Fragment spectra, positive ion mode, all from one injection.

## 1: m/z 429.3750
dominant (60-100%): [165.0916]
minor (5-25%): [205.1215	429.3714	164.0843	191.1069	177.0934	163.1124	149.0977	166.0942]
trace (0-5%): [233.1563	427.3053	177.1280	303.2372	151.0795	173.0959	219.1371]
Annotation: C29H49O2+; most likely C29H48O2 as [M+H]+. No structure assigned. Observed at 10.6 min.
Peaks:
- m/z 149.0977 C10H13O+
- m/z 163.1124 C11H15O+
- m/z 165.0916 C10H13O2+
- m/z 177.0934 C11H13O2+
- m/z 177.1280 C12H17O+
- m/z 191.1069 C12H15O2+
- m/z 205.1215 C13H17O2+
- m/z 233.1563 C15H21O2+
- m/z 429.3714 C29H49O2+ (precursor)
Chance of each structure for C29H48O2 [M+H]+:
- 0.30 C=C(C)CCCC(C)CCCC(C)CCCC1(C)CCc2c(C)c(O)c(C)c(C)c2O1
- 0.03 C=C(C)C(CCC(C)CCCC(C)C)CCC1(C)CCc2c(C)c(O)c(C)c(C)c2O1
- 0.67 something else

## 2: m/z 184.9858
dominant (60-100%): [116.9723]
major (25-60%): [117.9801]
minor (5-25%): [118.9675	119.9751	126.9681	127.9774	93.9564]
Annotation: Reads as inorganic or metal-containing ion. Observed at 10.5 min.

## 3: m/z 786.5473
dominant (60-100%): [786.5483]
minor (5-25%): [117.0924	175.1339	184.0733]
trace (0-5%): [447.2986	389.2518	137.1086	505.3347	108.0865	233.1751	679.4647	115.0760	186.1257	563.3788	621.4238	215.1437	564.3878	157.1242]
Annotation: Probably PC O-36:6, C44H78NO7P, as [M+Na]+. Another ion of the same compound would help confirm this. Observed at 9.6 min.
Peaks:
- m/z 115.0760 C6H11O2+
- m/z 117.0924 C6H13O2+
- m/z 157.1242 C9H17O2+
- m/z 175.1339 C9H19O3+
- m/z 186.1257 C11H17NNa+
- m/z 215.1437 C15H19O+
- m/z 233.1751 C12H25O4+
- m/z 786.5483 C44H78NNaO7P+ (precursor)

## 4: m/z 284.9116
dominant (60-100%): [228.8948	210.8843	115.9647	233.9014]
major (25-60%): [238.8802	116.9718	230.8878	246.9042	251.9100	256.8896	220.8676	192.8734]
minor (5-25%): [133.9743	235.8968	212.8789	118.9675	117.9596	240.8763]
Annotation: Reads as inorganic or metal-containing ion. Observed at 10.8 min.

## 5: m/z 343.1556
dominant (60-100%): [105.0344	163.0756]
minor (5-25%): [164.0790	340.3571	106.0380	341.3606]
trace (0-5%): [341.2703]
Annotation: [M+H]+ of C20H22O5; best candidate, uncertain: Di(propylene glycol) dibenzoate, CC(COCC(C)OC(=O)c1ccccc1)OC(=O)c1ccccc1. Class: Benzene and substituted derivatives. Observed at 9.8 min.
Peaks:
- m/z 105.0344 C7H5O+
- m/z 163.0756 C10H11O2+
Chance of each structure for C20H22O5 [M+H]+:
- 0.60 Di(propylene glycol) dibenzoate, CC(COCC(C)OC(=O)c1ccccc1)OC(=O)c1ccccc1
- 0.11 2-(2-benzoyloxypropoxy)propyl benzoate, CC(COC(=O)c1ccccc1)OCC(C)OC(=O)c1ccccc1
- 0.10 3-(3-benzoyloxypropoxy)propyl benzoate, O=C(OCCCOCCCOC(=O)c1ccccc1)c1ccccc1
- 0.09 2-(1-benzoyloxypropan-2-yloxy)propyl benzoate, CC(COC(=O)c1ccccc1)OC(C)COC(=O)c1ccccc1
- 0.10 something else

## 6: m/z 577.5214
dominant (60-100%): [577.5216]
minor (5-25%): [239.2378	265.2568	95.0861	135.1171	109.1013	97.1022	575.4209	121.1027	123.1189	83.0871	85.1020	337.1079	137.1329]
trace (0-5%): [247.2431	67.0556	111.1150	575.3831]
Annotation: Best ion formula, uncertain: C37H69O4+. Observed at 9.8 min.
Peaks:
- m/z 67.0556 C5H7+
- m/z 83.0871 C6H11+
- m/z 85.1020 C6H13+
- m/z 95.0861 C7H11+
- m/z 97.1022 C7H13+
- m/z 109.1013 C8H13+
- m/z 121.1027 C9H13+
- m/z 123.1189 C9H15+
- m/z 135.1171 C10H15+
- m/z 137.1329 C10H17+
- m/z 239.2378 C16H31O+
- m/z 247.2431 C18H31+
- m/z 577.5216 C37H69O4+ (precursor)

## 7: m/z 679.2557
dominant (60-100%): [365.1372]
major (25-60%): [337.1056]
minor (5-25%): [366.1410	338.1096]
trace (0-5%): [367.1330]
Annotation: Ranked ion formulas (unconfirmed): C33H43O15+ (score 0.14, explains 100%). Observed at 10.9 min.

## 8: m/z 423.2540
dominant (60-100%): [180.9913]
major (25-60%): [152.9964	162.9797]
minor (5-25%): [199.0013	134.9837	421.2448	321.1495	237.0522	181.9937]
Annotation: C20H40O7P+; most likely C20H39O7P as [M+H]+. No structure assigned. This scan alone may not settle the call. Observed at 9.8 min.
Peaks:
- m/z 134.9837 C3H4O4P+
- m/z 152.9964 C3H6O5P+
- m/z 162.9797 C4H4O5P+
- m/z 180.9913 C4H6O6P+
- m/z 237.0522 C8H14O6P+
- m/z 321.1495 C14H26O6P+
Chance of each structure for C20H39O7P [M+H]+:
- 0.26 dibutyl 2-dibutoxyphosphorylbutanedioate, CCCCOC(=O)CC(C(=O)OCCCC)P(=O)(OCCCC)OCCCC
- 0.10 (1,4-dioctoxy-1,4-dioxobutan-2-yl)phosphonic acid, CCCCCCCCOC(=O)CC(C(=O)OCCCCCCCC)P(=O)(O)O
- 0.64 something else

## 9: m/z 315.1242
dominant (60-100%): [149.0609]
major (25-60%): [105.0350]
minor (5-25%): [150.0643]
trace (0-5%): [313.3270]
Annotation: Likely Diethylene glycol dibenzoate, O=C(OCCOCCOC(=O)c1ccccc1)c1ccccc1 or a close isomer (C18H18O5, [M+H]+). Observed at 10.6 min.
Peaks:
- m/z 105.0350 C7H5O+
- m/z 149.0609 C9H9O2+
Chance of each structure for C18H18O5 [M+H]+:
- 0.45 Diethylene glycol dibenzoate, O=C(OCCOCCOC(=O)c1ccccc1)c1ccccc1
- 0.55 something else

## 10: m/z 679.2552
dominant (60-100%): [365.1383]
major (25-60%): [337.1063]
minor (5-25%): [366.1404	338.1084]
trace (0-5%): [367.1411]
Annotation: Ranked ion formulas (unconfirmed): C40H39O10+ (score 0.20, explains 96%). Observed at 10.3 min.

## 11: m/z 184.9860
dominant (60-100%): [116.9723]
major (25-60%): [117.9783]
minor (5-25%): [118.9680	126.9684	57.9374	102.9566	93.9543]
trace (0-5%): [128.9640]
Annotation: Reads as inorganic or metal-containing ion. Observed at 11.0 min.

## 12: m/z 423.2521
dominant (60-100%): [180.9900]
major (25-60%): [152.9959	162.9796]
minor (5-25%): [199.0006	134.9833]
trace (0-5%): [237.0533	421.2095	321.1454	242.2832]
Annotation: C20H40O7P+; most likely C20H39O7P as [M+H]+. No structure assigned. This scan alone may not settle the call. Observed at 10.4 min.
Peaks:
- m/z 134.9833 C3H4O4P+
- m/z 152.9959 C3H6O5P+
- m/z 162.9796 C4H4O5P+
- m/z 180.9900 C4H6O6P+
- m/z 237.0533 C8H14O6P+
- m/z 321.1454 C14H26O6P+
Chance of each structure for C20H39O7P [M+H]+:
- 0.30 dibutyl 2-dibutoxyphosphorylbutanedioate, CCCCOC(=O)CC(C(=O)OCCCC)P(=O)(OCCCC)OCCCC
- 0.11 (1,4-dioctoxy-1,4-dioxobutan-2-yl)phosphonic acid, CCCCCCCCOC(=O)CC(C(=O)OCCCCCCCC)P(=O)(O)O
- 0.59 something else

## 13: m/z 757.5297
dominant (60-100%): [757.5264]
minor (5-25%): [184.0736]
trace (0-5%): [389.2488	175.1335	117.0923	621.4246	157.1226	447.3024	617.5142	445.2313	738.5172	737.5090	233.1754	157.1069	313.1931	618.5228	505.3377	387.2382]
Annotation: Best ion formula, uncertain: C42H75N2NaO6P+. Another ion of the same compound would help confirm this. Observed at 9.4 min.
Peaks:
- m/z 117.0923 C6H13O2+
- m/z 157.1226 C9H17O2+
- m/z 175.1335 C9H19O3+
- m/z 757.5264 C42H75N2NaO6P+ (precursor)

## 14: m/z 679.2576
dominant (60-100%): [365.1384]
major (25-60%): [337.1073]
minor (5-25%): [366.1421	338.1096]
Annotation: Ranked ion formulas (unconfirmed): C31H44NaO15+ (score 0.10, explains 100%). Observed at 9.7 min.

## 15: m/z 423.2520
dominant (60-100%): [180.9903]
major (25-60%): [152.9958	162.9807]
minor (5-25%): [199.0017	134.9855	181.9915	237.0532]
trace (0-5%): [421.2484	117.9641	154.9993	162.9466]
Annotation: [M+H]+ of C20H39O7P; best candidate, uncertain: dibutyl 2-dibutoxyphosphorylbutanedioate, CCCCOC(=O)CC(C(=O)OCCCC)P(=O)(OCCCC)OCCCC. This scan alone may not settle the call. Observed at 10.9 min.
Peaks:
- m/z 134.9855 C3H4O4P+
- m/z 152.9958 C3H6O5P+
- m/z 162.9807 C4H4O5P+
- m/z 180.9903 C4H6O6P+
- m/z 237.0532 C8H14O6P+
Chance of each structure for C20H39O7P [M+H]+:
- 0.55 dibutyl 2-dibutoxyphosphorylbutanedioate, CCCCOC(=O)CC(C(=O)OCCCC)P(=O)(OCCCC)OCCCC
- 0.45 something else

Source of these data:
Sample origin: Homo sapiens
MS platform: maXis
Study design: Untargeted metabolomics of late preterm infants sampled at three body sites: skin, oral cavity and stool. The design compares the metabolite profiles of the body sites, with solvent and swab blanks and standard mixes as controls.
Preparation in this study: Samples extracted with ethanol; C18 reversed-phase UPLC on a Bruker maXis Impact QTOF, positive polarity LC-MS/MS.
Run details: method: C18 RP-UPLC maXis Impact positive mode; clinical group: healthy late preterm infant; material: feces
